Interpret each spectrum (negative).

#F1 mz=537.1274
471.9416|3
463.2584|7
301.2039|3
283.1919|4
274.2076|2
255.1029|4
229.0039|5
217.0033|12 C4H9O8S-
191.0558|3
160.9769|8 CH5O7S-
156.9816|6 C2H5O6S-
139.0399|9 C7H7O3-
132.9822|8
126.0016|2
118.9664|13
114.9340|7
113.0246|7 C5H5O3-
101.0241|4
96.9601|100 HO4S-
95.0510|3
93.0350|4
82.9544|3
78.9595|4
73.0295|4
71.0137|13 C3H3O2-
61.9883|8
59.0138|21 C2H3O2-
Interpretation: Ion formula probably C21H29O14S-. (p = 0.83). Collision energy 27.5.

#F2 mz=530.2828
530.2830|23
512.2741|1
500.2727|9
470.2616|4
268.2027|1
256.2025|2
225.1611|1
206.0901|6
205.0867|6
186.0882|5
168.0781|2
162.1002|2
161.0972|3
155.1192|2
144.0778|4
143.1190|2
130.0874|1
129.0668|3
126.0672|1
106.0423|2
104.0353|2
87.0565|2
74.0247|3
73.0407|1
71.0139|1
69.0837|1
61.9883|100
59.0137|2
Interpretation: Unknown. Collision energy 27.5.

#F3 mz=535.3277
535.3275|100 C30H47O8- precursor
520.3052|4
461.2910|31 C27H41O6- (C3H6O2 lost)
447.2780|4
443.2806|23 C27H39O5- (C3H8O3 lost)
429.2646|8 C26H37O5- (C4H10O3 lost)
375.2903|3 C24H39O3- (C6H8O5 lost)
359.2212|2
285.2437|8 C17H33O3-
279.2332|2
193.0505|6 C10H9O4-
179.0346|3 C9H7O4-
178.0270|3
177.0194|4 C9H5O4-
175.0400|67 C10H7O3-
161.0608|4 C10H9O2-
161.0244|18 C9H5O3-
160.0166|21
149.0608|2
148.0526|3
137.0247|2
135.0452|3 C8H7O2-
134.0373|8 C8H6O2-•
133.0296|40 C8H5O2-
132.0215|5
105.0347|9 C7H5O-
61.9880|3
59.0137|2
Interpretation: Ion formula probably C30H47O8-. (p = 0.88). Collision energy 27.5.

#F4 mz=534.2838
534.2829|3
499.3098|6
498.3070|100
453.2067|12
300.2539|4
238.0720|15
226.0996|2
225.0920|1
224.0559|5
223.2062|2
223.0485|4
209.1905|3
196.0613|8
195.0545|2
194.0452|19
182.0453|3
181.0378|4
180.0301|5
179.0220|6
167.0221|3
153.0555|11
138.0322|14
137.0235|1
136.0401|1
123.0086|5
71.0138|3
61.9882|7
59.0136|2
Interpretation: Precursor loses HCl to 498.3070. By mass alone: 153.0555 C8H9O3-. Collision energy 27.5.

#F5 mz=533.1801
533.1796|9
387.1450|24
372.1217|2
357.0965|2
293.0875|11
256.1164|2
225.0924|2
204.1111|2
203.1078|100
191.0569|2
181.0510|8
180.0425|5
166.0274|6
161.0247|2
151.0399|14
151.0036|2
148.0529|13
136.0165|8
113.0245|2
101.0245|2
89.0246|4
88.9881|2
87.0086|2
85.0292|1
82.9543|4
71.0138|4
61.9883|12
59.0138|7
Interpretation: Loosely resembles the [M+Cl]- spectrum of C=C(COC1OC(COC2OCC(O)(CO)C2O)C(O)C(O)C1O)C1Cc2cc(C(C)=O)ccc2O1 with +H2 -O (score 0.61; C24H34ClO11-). By mass alone: 59.0138 C2H3O2-. Collision energy 27.5.

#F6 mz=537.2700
375.2172|11 C22H31O5- (C6H10O5 lost)
347.2227|2
334.2103|3
333.2068|100 C20H29O4-
Interpretation: Ion C28H41O10-, likely [M-H]- of C28H42O10; structure open. Likely class: Prenol lipids. (p = 0.88). Collision energy 27.5.

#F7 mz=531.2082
370.1598|1
369.1552|29 C18H25O8- (C6H10O5 lost)
208.1058|2
207.1025|100 C12H15O3-
189.0920|16 C12H13O2-
173.0607|3
171.0815|5 C12H11O-
161.0971|3
134.0374|7
121.0296|2
93.0345|1
78.9189|2
61.9883|2
Interpretation: Ion C24H35O13-, likely [M-H]- of C24H36O13; structure open. (p = 0.90). Collision energy 27.5.
Possible structures for C24H36O13 [M-H]- (probability): CC(C)=CCc1c(OC2OC(CO)C(O)C(O)C2O)ccc(OC2OC(CO)C(O)C(O)C2O)c1CO: 0.35 | something else: 0.65

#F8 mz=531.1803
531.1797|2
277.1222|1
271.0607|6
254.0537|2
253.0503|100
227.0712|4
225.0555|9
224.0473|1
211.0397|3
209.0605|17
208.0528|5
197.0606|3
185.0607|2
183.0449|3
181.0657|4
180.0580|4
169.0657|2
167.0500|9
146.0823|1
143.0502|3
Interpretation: Tentative formulas, best first: C26H31N2O8S- (score 0.36, explains 100%). Collision energy 27.5.

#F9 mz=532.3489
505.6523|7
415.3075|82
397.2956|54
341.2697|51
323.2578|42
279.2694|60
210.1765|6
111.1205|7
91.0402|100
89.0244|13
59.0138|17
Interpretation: Tentative formulas, best first: C27H50NO9- (score 0.89, explains 77%). If C27H50NO9-: fragments: 415.3075 C23H43O6-, 397.2956 C23H41O5-, 341.2697 C20H37O4-, 279.2694 C19H35O-, 91.0402 C3H7O3-, 89.0244 C3H5O3-, 59.0138 C2H3O2-. Collision energy 27.5.

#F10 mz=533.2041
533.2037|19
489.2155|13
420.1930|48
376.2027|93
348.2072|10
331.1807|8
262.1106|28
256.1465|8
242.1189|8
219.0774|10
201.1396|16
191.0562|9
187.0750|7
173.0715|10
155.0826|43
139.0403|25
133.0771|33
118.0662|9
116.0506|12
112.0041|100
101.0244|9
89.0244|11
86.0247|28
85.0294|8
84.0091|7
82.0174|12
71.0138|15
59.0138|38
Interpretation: Tentative formulas, best first: C28H29N4O7- (score 0.37, explains 100%). Precursor loses CO2 to 489.2155. By mass alone: 155.0826 C7H11N2O2-, 139.0403 C7H7O3-, 133.0771 C8H9N2-, 118.0662 C8H8N-, 116.0506 C8H6N-, 112.0041 C4H2NO3-, 101.0244 C4H5O3-, 89.0244 C3H5O3-, 86.0247 C3H4NO2-, 85.0294 C4H5O2-, 84.0091 C3H2NO2-, 71.0138 C3H3O2-, 59.0138 C2H3O2-. Collision energy 27.5.

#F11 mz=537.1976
423.1293|4
375.2018|2
375.1449|14 C20H23O7- (C6H10O5 lost)
357.1339|15 C20H21O6- (C6H12O6 lost)
346.1378|2
345.1340|63 C19H21O6- (C7H12O6 lost)
342.1099|1
327.1230|2
315.1232|7 C18H19O5-
298.1159|2
297.1130|100 C18H17O4-
282.0895|43 C17H14O4-•
267.0659|43 C16H11O4-
239.0709|4
191.0558|3
175.0762|2
160.0530|2
151.0400|29 C8H7O3-
139.0400|7 C7H7O3-
136.0165|22 C7H4O3-•
121.0296|5 C7H5O2-
113.0244|2
109.0294|16 C6H5O2-
101.0245|2
93.0346|2
89.0245|4
71.0138|3
59.0138|7 C2H3O2-
Interpretation: [M-H]- of C26H34O12; a weak lead is COc1cc(C2OCC(C(O)c3ccc(OC4OC(CO)C(O)C(O)C4O)c(OC)c3)C2CO)ccc1O or something close to it. (p = 0.52). Collision energy 27.5.
Possible structures for C26H34O12 [M-H]- (probability): COc1cc(C(O)C2COC(c3ccc(OC4OC(CO)C(O)C(O)C4O)c(OC)c3)C2CO)ccc1O: 0.30 | COc1cc(C2OCC(C(O)c3ccc(OC4OC(CO)C(O)C(O)C4O)c(OC)c3)C2CO)ccc1O: 0.15 | olivil 4-O-glucopyranoside, COc1cc(CC2(O)COC(c3ccc(OC4OC(CO)C(O)C(O)C4O)c(OC)c3)C2CO)ccc1O: 0.03 | something else: 0.52

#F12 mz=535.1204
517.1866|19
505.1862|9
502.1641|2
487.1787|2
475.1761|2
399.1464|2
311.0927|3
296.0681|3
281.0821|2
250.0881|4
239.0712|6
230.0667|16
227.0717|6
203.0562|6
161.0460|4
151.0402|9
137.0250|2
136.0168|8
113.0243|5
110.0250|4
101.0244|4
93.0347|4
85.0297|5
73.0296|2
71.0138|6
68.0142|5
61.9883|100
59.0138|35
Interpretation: Tentative formulas, best first: C23H23N2O13- (score 0.38, explains 88%). By mass alone: 71.0138 C3H3O2-, 59.0138 C2H3O2-. Collision energy 27.5.

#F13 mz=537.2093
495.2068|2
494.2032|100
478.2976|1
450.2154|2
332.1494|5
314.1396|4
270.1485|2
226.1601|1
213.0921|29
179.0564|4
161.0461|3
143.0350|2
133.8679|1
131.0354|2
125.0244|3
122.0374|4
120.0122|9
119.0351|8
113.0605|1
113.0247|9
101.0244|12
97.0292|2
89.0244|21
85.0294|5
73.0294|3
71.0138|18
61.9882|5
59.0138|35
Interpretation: Tentative formulas, best first: C25H33N2O11- (score 0.62, explains 90%); C26H37N2O6S2- (score 0.36, explains 98%). If right, neutral C25H34N2O11, [M-H]-. If C25H33N2O11-: peaks explained: 494.2032 C24H32NO10-, 332.1494 C18H22NO5-, 213.0921 C14H13O2-, 119.0351 C4H7O4-, 113.0247 C5H5O3-, 101.0244 C4H5O3-, 89.0244 C3H5O3-, 85.0294 C4H5O2-, 71.0138 C3H3O2-, 59.0138 C2H3O2-. Precursor loses HNCO to 494.2032. Collision energy 27.5.

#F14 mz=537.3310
537.3243|3
481.3095|3
480.3095|85 C23H47NO7P- (C2H3NO lost)
256.2357|2
255.2329|100 C16H31O2-
242.0799|1
224.0694|7 C7H15NO5P-
168.0426|3
152.9960|4 C3H6O5P-
96.9600|3
78.9590|18 O3P-
61.9883|3
Interpretation: Ion C25H50N2O8P-, likely [M-H]- of C25H51N2O8P; structure open. (p = 0.84). Collision energy 27.5.
Possible structures for C25H51N2O8P [M-H]- (probability): CCCCCCCCCCCCCCCC(=O)OCC(COP(=O)(O)OCCN(C)C)OC(=O)NC (in silico): 0.15 | something else: 0.85

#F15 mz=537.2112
501.2329|21 C24H37O11- (HCl lost)
477.3088|4
393.2142|4
387.2022|18 C19H31O8- (C5H7ClO3 lost)
375.2750|3
273.1133|16 C16H17O4-
201.0409|4 C8H9O6-
191.0565|4 C7H11O6-
179.0560|29 C6H11O6-
161.0457|10 C6H9O5-
143.0349|5 C6H7O4-
139.0401|30 C7H7O3-
131.0353|3
121.0292|6 C7H5O2-
119.0350|22 C4H7O4-
113.0245|63 C5H5O3-
107.0503|7 C7H7O-
101.0244|27 C4H5O3-
95.0141|3
89.0244|51 C3H5O3-
87.0089|4 C3H3O3-
85.0295|9 C4H5O2-
83.0140|4
73.0293|7 C3H5O2-
71.0138|43 C3H3O2-
69.0346|7 C4H5O-
61.9882|4
59.0138|100 C2H3O2-
Interpretation: Ion C24H38ClO11-, likely [M+Cl]- of C24H38O11; structure open. (p = 0.73). Collision energy 27.5.
Possible structures for C24H38O11 [M+Cl]- (probability): CC1=C(C=CC(C)OC2OC(COC3OCC(O)C(O)C3O)C(O)C(O)C2O)C(C)(C)CC(=O)C1: 0.10 | CC(=O)C=CC1=C(C)CC(OC2OC(COC3OCC(O)(CO)C3O)C(O)C(O)C2O)CC1(C)C: 0.07 | something else: 0.83

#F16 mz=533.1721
192.0592|2
191.0562|100 C7H11O6-
127.0403|2
93.0346|2
87.0087|1
85.0295|6 C4H5O2-
59.0137|1
Interpretation: Ion formula probably C19H33O17-. (p = 0.82). Collision energy 27.5.

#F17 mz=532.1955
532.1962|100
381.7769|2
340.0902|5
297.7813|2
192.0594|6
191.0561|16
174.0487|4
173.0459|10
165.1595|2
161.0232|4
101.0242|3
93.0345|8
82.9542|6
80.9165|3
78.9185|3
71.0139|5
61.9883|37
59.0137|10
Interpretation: By mass alone: 173.0459 C7H9O5-, 101.0242 C4H5O3-, 93.0345 C6H5O-, 71.0139 C3H3O2-, 59.0137 C2H3O2-. Often a marker: 93.0345 (phenolate); isomers are possible. Collision energy 27.5.

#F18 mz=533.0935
490.1107|2
489.1037|56 C23H21O12- (CO2 lost)
483.7236|1
286.0437|3
285.0403|100 C15H9O6-
284.0326|94 C15H8O6-•
267.0266|1
257.0460|5 C14H9O5-
256.0358|4
255.0297|57
241.0506|2
239.0350|2
229.0504|10 C13H9O4-
227.0348|26 C13H7O4-
213.0549|2
211.0399|2
197.0612|1
195.0441|1
187.0399|2
185.0602|2
163.0041|2
159.0448|2
151.0036|2
135.0091|2
107.0139|1
93.0348|1
89.0242|2
59.0138|1
Interpretation: [M-H]- of C24H22O14; a weak lead is UNII-Y21Y84KXUM, O=C(O)CC(=O)OCC1OC(Oc2c(-c3ccc(O)cc3)oc3cc(O)cc(O)c3c2=O)C(O)C(O)C1O or something close to it. Likely class: Flavonoids. (p = 0.52). Collision energy 27.5.
Possible structures for C24H22O14 [M-H]- (probability): UNII-Y21Y84KXUM, O=C(O)CC(=O)OCC1OC(Oc2c(-c3ccc(O)cc3)oc3cc(O)cc(O)c3c2=O)C(O)C(O)C1O: 0.35 | O=C(O)CC(=O)OC1C(CO)OC(Oc2c(-c3ccc(O)cc3)oc3cc(O)cc(O)c3c2=O)C(O)C1O: 0.08 | O=C(O)CC(=O)OC1C(O)C(CO)OC(Oc2c(-c3ccc(O)cc3)oc3cc(O)cc(O)c3c2=O)C1O: 0.07 | something else: 0.50

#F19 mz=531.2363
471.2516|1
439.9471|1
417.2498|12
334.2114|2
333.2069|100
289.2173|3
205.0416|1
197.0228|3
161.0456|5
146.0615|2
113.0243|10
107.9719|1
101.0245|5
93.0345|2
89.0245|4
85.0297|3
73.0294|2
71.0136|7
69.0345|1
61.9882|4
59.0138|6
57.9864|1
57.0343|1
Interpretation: By mass alone: 113.0243 C5H5O3-, 71.0136 C3H3O2-, 59.0138 C2H3O2-. Collision energy 27.5.

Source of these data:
Source given for the study: Stemona japonica
Mass spectrometer: Q Exactive
Data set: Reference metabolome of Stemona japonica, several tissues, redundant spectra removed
